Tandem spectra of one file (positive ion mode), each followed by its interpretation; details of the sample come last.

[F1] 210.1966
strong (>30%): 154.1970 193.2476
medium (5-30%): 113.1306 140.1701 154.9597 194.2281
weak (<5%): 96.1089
Composition C12H24N3+; not identified further. This scan alone may not settle the call. Some main peaks are unassigned, so the spectrum may be mixed. Eluted at 5345 s.

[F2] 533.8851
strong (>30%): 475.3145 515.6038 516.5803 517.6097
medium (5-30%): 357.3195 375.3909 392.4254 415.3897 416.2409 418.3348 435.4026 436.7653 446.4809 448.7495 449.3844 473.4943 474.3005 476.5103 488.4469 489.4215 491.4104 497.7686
Reads as inorganic or metal-containing ion. This scan alone may not settle the call. (p = 0.64). Eluted at 5346 s.

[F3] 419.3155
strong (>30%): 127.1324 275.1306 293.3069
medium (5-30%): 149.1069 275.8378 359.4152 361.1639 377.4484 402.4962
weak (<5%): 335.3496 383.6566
Best ion formula, uncertain: C26H43O4+. This scan alone may not settle the call. Some main peaks are unassigned, so the spectrum may be mixed. Eluted at 5349 s.

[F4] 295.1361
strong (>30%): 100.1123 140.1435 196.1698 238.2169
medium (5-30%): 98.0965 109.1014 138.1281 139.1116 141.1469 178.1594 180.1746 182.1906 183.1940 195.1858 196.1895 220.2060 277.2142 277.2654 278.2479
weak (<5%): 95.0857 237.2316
Fragments with one fitting formula: 109.1014 C8H13+, 100.1123 C6H14N+, 98.0965 C6H12N+. Eluted at 5353 s.

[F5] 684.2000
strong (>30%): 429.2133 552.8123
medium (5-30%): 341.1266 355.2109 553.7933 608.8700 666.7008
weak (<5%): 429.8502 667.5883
Reads as siloxane background ion. This scan alone may not settle the call. (p = 0.93). Eluted at 5357 s.

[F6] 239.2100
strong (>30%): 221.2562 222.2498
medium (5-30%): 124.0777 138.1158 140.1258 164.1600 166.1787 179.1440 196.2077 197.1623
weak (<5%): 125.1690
Composition C14H27N2O+; not identified further. This scan alone may not settle the call. Some main peaks are unassigned, so the spectrum may be mixed. Eluted at 5360 s.

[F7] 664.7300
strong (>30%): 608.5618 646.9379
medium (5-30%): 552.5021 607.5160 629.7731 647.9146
Reads as inorganic or metal-containing ion. (p = 0.80). Eluted at 5361 s.

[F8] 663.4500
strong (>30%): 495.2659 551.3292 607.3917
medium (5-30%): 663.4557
Likely Tris(2,4-di-tert-butylphenyl)phosphate, CC(C)(C)c1ccc(OP(=O)(Oc2ccc(C(C)(C)C)cc2C(C)(C)C)Oc2ccc(C(C)(C)C)cc2C(C)(C)C)c(C(C)(C)C)c1 (C42H63O4P, [M+H]+). Class: Organic phosphoric acids and derivatives. (p = 0.80). Eluted at 5362 s.
Possible structures for C42H63O4P [M+H]+ (probability): Tris(2,4-di-tert-butylphenyl)phosphate, CC(C)(C)c1ccc(OP(=O)(Oc2ccc(C(C)(C)C)cc2C(C)(C)C)Oc2ccc(C(C)(C)C)cc2C(C)(C)C)c(C(C)(C)C)c1: 80%; tris(3,5-ditert-butylphenyl) phosphate, CC(C)(C)c1cc(OP(=O)(Oc2cc(C(C)(C)C)cc(C(C)(C)C)c2)Oc2cc(C(C)(C)C)cc(C(C)(C)C)c2)cc(C(C)(C)C)c1: 4%; other: 16%
Peak formulas, by exact mass: 495.2659 = C30H40O4P+; 551.3292 = C34H48O4P+; 607.3917 = C38H56O4P+ loss of C4H8; 663.4557 = C42H64O4P+ (precursor)

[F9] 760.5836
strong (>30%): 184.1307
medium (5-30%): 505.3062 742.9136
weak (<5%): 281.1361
Composition C42H83NO8P+; not identified further. This scan alone may not settle the call. Some main peaks are unassigned, so the spectrum may be mixed. Eluted at 5365 s.

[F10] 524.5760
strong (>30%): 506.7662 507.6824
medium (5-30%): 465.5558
Best ion formula, uncertain: C35H74NO+. Eluted at 5367 s.

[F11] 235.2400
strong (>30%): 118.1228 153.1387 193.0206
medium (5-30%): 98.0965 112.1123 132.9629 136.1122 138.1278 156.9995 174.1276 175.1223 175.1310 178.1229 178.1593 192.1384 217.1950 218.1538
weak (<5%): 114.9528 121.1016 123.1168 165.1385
Possibly a dimer of the ion at 118.1228. Fragments with one fitting formula: 118.1228 C6H16NO+. Eluted at 5367 s.

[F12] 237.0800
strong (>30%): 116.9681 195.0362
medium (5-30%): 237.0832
Probably not a sample metabolite as such: calcium adduct ion, CaC8H21O3S+. (p = 0.93). Eluted at 5372 s.

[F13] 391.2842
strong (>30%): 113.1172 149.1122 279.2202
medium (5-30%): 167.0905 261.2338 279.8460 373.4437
Best ion formula, uncertain: C24H39O4+. This scan alone may not settle the call. Some main peaks are unassigned, so the spectrum may be mixed. Eluted at 5373 s.

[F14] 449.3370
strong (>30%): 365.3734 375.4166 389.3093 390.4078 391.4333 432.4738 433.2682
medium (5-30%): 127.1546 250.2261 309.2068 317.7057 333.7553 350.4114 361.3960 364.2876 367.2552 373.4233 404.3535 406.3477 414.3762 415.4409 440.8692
Best ion formula, uncertain: C26H45N2O4+. This scan alone may not settle the call. Some main peaks are unassigned, so the spectrum may be mixed. Eluted at 5378 s.

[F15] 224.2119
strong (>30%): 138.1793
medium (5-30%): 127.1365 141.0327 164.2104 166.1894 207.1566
Composition C13H26N3+; not identified further. This scan alone may not settle the call. Some main peaks are unassigned, so the spectrum may be mixed. Eluted at 5379 s.

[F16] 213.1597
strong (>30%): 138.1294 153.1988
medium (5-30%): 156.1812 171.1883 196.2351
Best ion formula, uncertain: C11H21N2O2+. Some main peaks are unassigned, so the spectrum may be mixed. Eluted at 5385 s.

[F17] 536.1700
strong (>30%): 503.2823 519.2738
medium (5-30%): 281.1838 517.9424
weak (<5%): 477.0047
Reads as siloxane background ion. This scan alone may not settle the call. (p = 0.93). Eluted at 5391 s.

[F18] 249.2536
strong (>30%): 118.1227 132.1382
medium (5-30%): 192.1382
Fragments with one fitting formula: 132.1382 C7H18NO+, 118.1227 C6H16NO+. Eluted at 5393 s.

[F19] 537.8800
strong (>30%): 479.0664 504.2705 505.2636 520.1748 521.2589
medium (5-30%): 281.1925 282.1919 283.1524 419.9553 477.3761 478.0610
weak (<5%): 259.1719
Reads as inorganic or metal-containing ion. This scan alone may not settle the call. (p = 0.78). Eluted at 5396 s.

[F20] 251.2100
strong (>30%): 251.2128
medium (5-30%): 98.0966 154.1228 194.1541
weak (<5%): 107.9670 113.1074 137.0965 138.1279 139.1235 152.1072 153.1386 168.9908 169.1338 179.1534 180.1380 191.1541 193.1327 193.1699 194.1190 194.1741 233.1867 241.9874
Formula candidates: C15H27N2O+ 0.71. Top candidate: [M+H]+ of C15H26N2O. If C15H27N2O+: assigned ions: 194.1541 C12H20NO+, 193.1699 C12H21N2+, 193.1327 C11H17N2O+, 191.1541 C12H19N2+, 180.1380 C11H18NO+, 179.1534 C11H19N2+, 169.1338 C9H17N2O+, 154.1228 C9H16NO+, 153.1386 C9H17N2+, 152.1072 C9H14NO+, 139.1235 C8H15N2+, 138.1279 C9H16N+, 137.0965 C9H13O+, 113.1074 C6H13N2+, 98.0966 C6H12N+. Eluted at 5401 s.

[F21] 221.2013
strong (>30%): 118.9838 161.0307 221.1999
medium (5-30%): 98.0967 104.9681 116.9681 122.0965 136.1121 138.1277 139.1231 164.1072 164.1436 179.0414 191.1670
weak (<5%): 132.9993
Fragments with one fitting formula: 164.1436 C11H18N+, 139.1231 C8H15N2+, 138.1277 C9H16N+, 136.1121 C9H14N+, 122.0965 C8H12N+, 98.0967 C6H12N+. Eluted at 5404 s.

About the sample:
Source: Homo sapiens
MS platform: LTQ Orbitrap Velos
Material: primary human airway epithelial cells
Time: 24 h
Treatment: mock infection
Method: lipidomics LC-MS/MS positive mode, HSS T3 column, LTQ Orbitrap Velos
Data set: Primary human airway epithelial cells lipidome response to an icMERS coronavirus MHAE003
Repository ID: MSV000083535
